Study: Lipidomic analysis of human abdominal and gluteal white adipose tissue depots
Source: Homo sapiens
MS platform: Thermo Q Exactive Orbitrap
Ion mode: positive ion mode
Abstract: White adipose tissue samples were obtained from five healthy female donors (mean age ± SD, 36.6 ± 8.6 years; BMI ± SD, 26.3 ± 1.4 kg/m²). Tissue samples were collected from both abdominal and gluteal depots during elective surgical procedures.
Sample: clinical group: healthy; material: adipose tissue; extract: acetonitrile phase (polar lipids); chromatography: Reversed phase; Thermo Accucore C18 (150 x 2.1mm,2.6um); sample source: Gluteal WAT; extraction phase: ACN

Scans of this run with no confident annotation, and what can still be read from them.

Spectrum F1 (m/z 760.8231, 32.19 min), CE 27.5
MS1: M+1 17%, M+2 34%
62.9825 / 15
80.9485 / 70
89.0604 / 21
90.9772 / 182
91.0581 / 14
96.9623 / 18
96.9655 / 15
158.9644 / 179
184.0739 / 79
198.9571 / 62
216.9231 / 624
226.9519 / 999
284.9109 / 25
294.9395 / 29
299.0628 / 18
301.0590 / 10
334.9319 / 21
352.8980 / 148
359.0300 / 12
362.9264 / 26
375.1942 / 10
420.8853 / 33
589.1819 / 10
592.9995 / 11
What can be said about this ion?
Probably not a sample metabolite as such: salt cluster ion, C10H10O20ClNa12+. Estimated probability 0.74.

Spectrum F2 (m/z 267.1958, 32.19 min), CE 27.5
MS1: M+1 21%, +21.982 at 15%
57.0707 / 61 <C4H9+>
62.9826 / 53
69.0707 / 86 <C5H9+>
80.9486 / 143
81.0706 / 116 <C6H9+>
83.0863 / 80 <C6H11+>
95.0862 / 184 <C7H11+>
96.9640 / 48
98.9848 / 999
107.0861 / 80 <C8H11+>
109.1017 / 109 <C8H13+>
111.0809 / 52 <C7H11O+>
119.0861 / 87 <C9H11+>
121.1017 / 81 <C9H13+>
123.1173 / 65 <C9H15+>
133.1015 / 135 <C10H13+>
135.1172 / 57 <C10H15+>
137.0966 / 62 <C9H13O+>
147.1170 / 168 <C11H15+>
149.1329 / 56 <C11H17+>
155.0469 / 69
159.0420 / 323
161.1327 / 92 <C12H17+>
163.1483 / 150 <C12H19+>
165.1279 / 85 <C11H17O+>
173.1327 / 77 <C13H17+>
177.1645 / 73 <C13H21+>
189.1641 / 209 <C14H21+>
198.9962 / 51
203.1800 / 180 <C15H23+>
207.1749 / 96 <C14H23O+>
213.1641 / 162 <C16H21+>
221.1903 / 135 <C15H25O+>
231.1748 / 278 <C16H23O+>
249.1853 / 366 <C16H25O2+>
267.1954 / 183 <precursor>
Best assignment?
Ion formula C16H27O3+; adduct and structure open. Estimated probability 0.96.

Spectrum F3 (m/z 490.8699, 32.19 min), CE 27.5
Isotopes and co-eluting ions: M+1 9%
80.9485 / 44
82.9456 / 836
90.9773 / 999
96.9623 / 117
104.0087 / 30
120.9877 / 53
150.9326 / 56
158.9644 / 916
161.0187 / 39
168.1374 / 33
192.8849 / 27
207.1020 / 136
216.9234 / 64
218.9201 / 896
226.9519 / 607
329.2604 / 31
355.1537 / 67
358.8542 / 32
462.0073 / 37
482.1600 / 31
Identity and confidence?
Reads as inorganic or metal-containing ion. Estimated probability 0.80.

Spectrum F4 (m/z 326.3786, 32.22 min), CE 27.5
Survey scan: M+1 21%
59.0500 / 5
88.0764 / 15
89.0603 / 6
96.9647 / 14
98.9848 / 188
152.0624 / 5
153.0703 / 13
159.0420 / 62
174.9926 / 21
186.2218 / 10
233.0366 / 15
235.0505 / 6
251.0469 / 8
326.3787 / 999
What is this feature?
Ion formula probably C22H48N+.

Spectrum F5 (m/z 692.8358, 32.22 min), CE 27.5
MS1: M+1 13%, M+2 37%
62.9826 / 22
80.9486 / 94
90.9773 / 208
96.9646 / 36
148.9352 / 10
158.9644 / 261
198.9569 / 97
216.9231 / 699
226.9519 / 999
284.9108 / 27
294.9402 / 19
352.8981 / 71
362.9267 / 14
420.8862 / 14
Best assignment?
Reads as inorganic or metal-containing ion. Estimated probability 0.80.

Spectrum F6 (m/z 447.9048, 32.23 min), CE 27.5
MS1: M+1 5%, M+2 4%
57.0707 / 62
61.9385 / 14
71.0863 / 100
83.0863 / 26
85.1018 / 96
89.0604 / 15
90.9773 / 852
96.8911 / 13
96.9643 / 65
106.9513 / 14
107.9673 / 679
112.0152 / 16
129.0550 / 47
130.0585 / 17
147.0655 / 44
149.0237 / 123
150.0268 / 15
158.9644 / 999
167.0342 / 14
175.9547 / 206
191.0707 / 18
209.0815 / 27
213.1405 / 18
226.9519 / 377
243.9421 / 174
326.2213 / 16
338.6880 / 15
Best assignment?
Reads as inorganic or metal-containing ion. Estimated probability 0.80.

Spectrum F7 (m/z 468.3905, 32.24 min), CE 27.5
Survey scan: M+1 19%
54.0430 / 26
57.0708 / 91 <C4H9+>
62.9826 / 45
63.9082 / 28
69.0707 / 66 <C5H9+>
71.0863 / 164 <C5H11+>
73.0656 / 43 <C4H9O+>
80.9486 / 246
81.0705 / 25
83.0863 / 34
85.1019 / 69 <C6H13+>
87.0812 / 58 <C5H11O+>
89.0604 / 999
90.9773 / 122
96.9639 / 115
107.0707 / 94 <C4H11O3+>
120.0262 / 26
120.9877 / 109
128.9539 / 136
133.0863 / 979
149.1176 / 230 <C7H17O3+>
151.0967 / 33
158.9642 / 60
173.0810 / 44 <C8H13O4+>
177.1126 / 200
206.8944 / 91
216.9235 / 150
239.1487 / 41 <C10H23O6+>
283.1760 / 163 <C12H27O7+>
308.0266 / 31
349.9261 / 33
361.3070 / 33
Which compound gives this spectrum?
Ion C24H54NO7+, likely [M+NH4]+ of C24H50O7; structure open. Class: Organooxygen compounds. Estimated probability 0.78.
Chance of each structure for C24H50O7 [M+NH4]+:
- Hexaethylene glycol monododecyl ether, CCCCCCCCCCCCOCCOCCOCCOCCOCCOCCO 0.36
- not listed 0.64

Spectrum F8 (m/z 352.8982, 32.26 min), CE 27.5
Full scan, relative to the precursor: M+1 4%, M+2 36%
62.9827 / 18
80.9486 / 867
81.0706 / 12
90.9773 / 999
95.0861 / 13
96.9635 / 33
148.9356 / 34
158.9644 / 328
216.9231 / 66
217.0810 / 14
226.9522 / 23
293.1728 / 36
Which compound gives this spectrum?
Reads as inorganic or metal-containing ion. Estimated probability 0.80.

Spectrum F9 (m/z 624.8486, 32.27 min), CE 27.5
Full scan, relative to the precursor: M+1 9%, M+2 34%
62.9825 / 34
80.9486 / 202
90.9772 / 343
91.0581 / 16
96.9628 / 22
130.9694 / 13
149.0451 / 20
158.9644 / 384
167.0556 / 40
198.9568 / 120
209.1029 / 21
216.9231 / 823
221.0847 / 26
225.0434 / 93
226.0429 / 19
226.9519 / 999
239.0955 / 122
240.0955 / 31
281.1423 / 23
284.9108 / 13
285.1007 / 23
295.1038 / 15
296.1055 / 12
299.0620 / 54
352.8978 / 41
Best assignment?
Reads as inorganic or metal-containing ion. Estimated probability 0.80.

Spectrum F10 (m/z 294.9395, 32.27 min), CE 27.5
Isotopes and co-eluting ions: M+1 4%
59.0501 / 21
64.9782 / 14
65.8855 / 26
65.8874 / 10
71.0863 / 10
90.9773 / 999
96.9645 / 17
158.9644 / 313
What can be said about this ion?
Reads as inorganic or metal-containing ion. Estimated probability 0.80.

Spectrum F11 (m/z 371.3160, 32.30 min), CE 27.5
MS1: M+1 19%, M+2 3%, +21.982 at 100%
55.0551 / 25
57.0708 / 273 <C4H9+>
69.0706 / 17
71.0863 / 327 <C5H11+>
73.0476 / 49
82.9456 / 46
83.0499 / 36
83.0863 / 17
89.0603 / 26
90.9773 / 21
91.0580 / 190
95.0864 / 30
96.9625 / 27
96.9652 / 26
101.0603 / 503 <C5H9O2+>
107.9674 / 28
109.1016 / 21
111.0446 / 330 <C6H7O2+>
114.0738 / 24
121.1016 / 17
123.1172 / 16
129.0550 / 999 <C6H9O3+>
133.0861 / 21
133.1048 / 81
147.0655 / 827 <C6H11O4+>
161.1176 / 24
171.1019 / 267 <C9H15O3+>
189.1126 / 107 <C9H17O4+>
231.1597 / 103 <C12H23O4+>
268.2639 / 371
285.0099 / 88
299.0634 / 16
328.0815 / 27
329.0853 / 92
345.0683 / 40
355.0710 / 41
Identity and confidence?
Tentatively Di(2-ethylhexyl) adipate, CCCCC(CC)COC(=O)CCCCC(=O)OCC(CC)CCCC (C22H42O4, [M+H]+). Class: Fatty Acyls. Estimated probability 0.68.
Chance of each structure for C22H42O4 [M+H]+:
- Di(2-ethylhexyl) adipate, CCCCC(CC)COC(=O)CCCCC(=O)OCC(CC)CCCC 0.68
- Dioctyl adipate, CCCCCCCCOC(=O)CCCCC(=O)OCCCCCCCC 0.08
- not listed 0.24

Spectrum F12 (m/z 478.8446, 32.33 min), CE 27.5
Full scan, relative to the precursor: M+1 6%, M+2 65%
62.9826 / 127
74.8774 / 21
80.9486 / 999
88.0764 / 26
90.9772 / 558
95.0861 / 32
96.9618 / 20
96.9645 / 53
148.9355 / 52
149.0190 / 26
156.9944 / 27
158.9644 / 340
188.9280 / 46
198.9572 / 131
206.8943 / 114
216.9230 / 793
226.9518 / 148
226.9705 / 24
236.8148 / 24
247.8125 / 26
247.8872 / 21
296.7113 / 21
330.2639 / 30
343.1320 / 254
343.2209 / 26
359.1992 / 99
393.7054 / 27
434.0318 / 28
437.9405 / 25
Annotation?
Reads as inorganic or metal-containing ion. Estimated probability 0.80.

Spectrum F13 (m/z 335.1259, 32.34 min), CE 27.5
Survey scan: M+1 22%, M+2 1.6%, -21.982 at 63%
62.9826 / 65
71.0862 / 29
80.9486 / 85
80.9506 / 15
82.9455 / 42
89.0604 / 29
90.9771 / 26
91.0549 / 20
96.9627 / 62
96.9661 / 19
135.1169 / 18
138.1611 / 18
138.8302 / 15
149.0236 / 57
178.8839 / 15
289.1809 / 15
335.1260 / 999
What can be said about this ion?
Ion formula C19H20NaO4+; adduct and structure open. This ion alone may not settle the call.

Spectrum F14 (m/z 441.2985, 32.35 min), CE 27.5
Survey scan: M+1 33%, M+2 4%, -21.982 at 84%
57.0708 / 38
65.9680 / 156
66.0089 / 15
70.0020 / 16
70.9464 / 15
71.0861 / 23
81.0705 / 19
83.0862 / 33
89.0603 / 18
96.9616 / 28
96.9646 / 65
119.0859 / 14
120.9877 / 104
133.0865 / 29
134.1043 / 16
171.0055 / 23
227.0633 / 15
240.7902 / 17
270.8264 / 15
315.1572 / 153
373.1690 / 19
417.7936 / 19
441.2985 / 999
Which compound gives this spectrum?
Ion formula C26H42NaO4+; adduct and structure open. This scan alone may not settle the call.

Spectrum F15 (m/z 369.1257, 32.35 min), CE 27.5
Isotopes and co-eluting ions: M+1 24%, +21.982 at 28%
91.0549 / 14
96.9224 / 29
96.9627 / 11
153.0701 / 13
164.9209 / 35
232.9083 / 18
233.0361 / 22
327.0786 / 999 <C18H16O4P+>
369.1256 / 31 <precursor>
What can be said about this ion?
Tentatively 2-Isopropylphenyl diphenyl phosphate, CC(C)c1ccccc1OP(=O)(Oc1ccccc1)Oc1ccccc1 (C21H21O4P, [M+H]+). Estimated probability 0.56.
Chance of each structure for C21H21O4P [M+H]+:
- 2-Isopropylphenyl diphenyl phosphate, CC(C)c1ccccc1OP(=O)(Oc1ccccc1)Oc1ccccc1 0.56
- diphenyl (4-propan-2-ylphenyl) phosphate, CC(C)c1ccc(OP(=O)(Oc2ccccc2)Oc2ccccc2)cc1 0.16
- not listed 0.28
